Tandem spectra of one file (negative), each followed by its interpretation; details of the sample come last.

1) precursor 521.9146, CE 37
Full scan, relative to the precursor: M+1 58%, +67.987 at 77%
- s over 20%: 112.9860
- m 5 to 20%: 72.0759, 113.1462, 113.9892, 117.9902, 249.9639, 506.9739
Reads as inorganic or metal-containing ion. Observed at 4.8 min.

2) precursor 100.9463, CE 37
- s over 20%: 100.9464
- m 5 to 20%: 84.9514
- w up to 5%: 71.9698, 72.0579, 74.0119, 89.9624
Reads as inorganic or metal-containing ion. Observed at 4.9 min.

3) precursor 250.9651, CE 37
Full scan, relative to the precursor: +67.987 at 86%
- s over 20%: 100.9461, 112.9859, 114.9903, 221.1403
Reads as inorganic or metal-containing ion. Observed at 4.9 min.

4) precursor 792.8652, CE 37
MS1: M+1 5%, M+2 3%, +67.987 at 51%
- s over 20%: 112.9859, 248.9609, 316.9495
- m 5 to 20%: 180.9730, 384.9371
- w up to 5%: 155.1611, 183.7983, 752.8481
Likely salt cluster ion: C12H8O20F6Na9-. Observed at 5.1 min.

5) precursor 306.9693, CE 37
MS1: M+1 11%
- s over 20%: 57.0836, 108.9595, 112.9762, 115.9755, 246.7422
Reads as inorganic or metal-containing ion. Observed at 5.2 min.

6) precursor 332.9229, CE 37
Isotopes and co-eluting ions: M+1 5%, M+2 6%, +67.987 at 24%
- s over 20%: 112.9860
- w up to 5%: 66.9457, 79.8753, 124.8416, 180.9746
Reads as inorganic or metal-containing ion. Observed at 5.2 min.

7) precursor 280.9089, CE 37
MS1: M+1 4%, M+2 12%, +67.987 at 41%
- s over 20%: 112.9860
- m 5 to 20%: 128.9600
Likely salt cluster ion: C4H4O8NaK2-. Observed at 5.2 min.

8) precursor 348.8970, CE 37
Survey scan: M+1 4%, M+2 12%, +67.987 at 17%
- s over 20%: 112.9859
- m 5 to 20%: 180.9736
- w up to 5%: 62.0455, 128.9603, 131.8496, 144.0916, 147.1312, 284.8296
Likely salt cluster ion: C5H3O8F3NaK2-. Observed at 5.2 min.

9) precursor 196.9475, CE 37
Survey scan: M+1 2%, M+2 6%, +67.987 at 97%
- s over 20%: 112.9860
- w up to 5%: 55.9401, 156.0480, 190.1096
Reads as inorganic or metal-containing ion. Observed at 5.2 min.

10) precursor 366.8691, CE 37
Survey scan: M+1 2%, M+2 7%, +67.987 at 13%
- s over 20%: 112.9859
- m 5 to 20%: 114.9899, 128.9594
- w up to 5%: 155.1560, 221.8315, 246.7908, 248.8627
Reads as inorganic or metal-containing ion. Observed at 5.3 min.

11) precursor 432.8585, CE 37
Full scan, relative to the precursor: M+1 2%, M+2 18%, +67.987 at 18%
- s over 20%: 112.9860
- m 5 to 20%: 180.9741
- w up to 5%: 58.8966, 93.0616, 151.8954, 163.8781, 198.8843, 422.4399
Reads as inorganic or metal-containing ion. Observed at 5.4 min.

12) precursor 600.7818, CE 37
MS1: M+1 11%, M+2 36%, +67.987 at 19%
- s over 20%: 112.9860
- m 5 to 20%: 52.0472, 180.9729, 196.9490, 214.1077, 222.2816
Reads as inorganic or metal-containing ion. Observed at 5.5 min.

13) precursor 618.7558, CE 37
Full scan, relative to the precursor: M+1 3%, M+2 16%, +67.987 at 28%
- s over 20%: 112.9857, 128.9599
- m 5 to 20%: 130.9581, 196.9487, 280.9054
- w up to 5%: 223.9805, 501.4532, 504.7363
Reads as inorganic or metal-containing ion. Observed at 5.5 min.

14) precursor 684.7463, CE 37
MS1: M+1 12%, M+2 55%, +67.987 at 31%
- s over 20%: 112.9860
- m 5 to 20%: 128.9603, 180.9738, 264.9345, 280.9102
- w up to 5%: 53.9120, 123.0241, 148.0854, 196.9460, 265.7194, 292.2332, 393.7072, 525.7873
Reads as inorganic or metal-containing ion. Observed at 5.5 min.

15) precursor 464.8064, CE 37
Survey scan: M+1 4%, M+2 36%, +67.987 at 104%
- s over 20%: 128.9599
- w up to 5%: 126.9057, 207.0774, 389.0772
Reads as inorganic or metal-containing ion. Observed at 5.7 min.

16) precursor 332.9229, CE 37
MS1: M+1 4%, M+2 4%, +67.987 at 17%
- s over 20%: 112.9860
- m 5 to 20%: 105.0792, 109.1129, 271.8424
Reads as inorganic or metal-containing ion. Observed at 5.9 min.

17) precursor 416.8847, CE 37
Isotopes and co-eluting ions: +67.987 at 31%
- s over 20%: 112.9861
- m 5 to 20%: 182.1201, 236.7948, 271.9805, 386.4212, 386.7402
Reads as inorganic or metal-containing ion. Observed at 5.9 min.

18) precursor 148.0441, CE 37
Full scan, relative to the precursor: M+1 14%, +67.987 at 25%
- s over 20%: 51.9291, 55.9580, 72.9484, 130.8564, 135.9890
Best ion formula, uncertain: C5H10NO2S-. Much of the strong signal is not assigned to this ion. Observed at 6.0 min.

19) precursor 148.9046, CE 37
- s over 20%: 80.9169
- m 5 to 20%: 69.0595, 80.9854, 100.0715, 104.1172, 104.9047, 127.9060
Reads as inorganic or metal-containing ion. Observed at 6.0 min.

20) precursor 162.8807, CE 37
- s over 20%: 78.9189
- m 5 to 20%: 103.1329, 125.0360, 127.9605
Reads as inorganic or metal-containing ion. Observed at 6.0 min.

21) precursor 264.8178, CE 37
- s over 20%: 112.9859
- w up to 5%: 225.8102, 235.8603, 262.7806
Reads as inorganic or metal-containing ion. The spectrum may be mixed. Observed at 6.1 min.

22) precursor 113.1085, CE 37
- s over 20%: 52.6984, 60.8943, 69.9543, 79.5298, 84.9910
Best ion formula, uncertain: C6H13N2-. Much of the strong signal is not assigned to this ion. The spectrum may be mixed. Observed at 6.2 min.

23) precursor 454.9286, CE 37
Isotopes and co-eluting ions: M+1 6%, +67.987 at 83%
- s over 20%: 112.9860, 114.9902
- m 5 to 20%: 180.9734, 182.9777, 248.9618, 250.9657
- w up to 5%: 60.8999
Reads as inorganic or metal-containing ion. Observed at 6.2 min.

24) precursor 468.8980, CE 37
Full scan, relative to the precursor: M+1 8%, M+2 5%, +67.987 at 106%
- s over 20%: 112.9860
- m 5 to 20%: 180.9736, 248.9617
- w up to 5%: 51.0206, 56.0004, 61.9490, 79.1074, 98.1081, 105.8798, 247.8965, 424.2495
Likely salt cluster ion: C7H3O10F6Na3K-. Observed at 6.2 min.

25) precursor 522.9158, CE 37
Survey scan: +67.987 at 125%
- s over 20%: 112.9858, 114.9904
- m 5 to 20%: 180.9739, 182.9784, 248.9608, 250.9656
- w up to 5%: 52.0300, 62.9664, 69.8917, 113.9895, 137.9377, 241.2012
Reads as inorganic or metal-containing ion. Observed at 6.3 min.

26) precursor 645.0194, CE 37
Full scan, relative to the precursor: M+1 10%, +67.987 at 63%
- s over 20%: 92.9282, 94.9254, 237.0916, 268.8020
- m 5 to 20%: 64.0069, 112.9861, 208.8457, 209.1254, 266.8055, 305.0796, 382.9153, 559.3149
Reads as inorganic or metal-containing ion. Observed at 6.4 min.

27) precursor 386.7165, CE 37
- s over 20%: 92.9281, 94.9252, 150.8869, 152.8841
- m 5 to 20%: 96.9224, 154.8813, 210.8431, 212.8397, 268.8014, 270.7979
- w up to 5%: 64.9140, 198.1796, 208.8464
Reads as inorganic or metal-containing ion. Observed at 6.5 min.

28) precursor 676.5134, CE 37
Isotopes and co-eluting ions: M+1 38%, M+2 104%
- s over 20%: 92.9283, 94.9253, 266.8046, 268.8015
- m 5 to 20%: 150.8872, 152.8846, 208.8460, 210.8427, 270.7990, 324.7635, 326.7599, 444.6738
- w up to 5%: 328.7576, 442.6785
Reads as inorganic or metal-containing ion. Observed at 6.7 min.

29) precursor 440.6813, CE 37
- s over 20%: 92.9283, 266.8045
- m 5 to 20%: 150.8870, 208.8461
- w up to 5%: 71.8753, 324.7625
Reads as inorganic or metal-containing ion. Observed at 6.7 min.

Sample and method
Sample origin: Mus musculus
Instrument: Thermo Q Exactive Plus Orbitrap
Preparation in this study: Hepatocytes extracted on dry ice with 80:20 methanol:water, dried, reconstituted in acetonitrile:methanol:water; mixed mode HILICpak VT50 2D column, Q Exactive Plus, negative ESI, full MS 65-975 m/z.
Time: 60 min after glutamine
Genotype: wild type
Material: primary hepatocytes
Treatment: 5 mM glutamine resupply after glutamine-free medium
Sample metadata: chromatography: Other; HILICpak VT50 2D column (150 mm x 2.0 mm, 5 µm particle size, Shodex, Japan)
Data set: GLS2KO vs WT mouse hepatocytes
Accession: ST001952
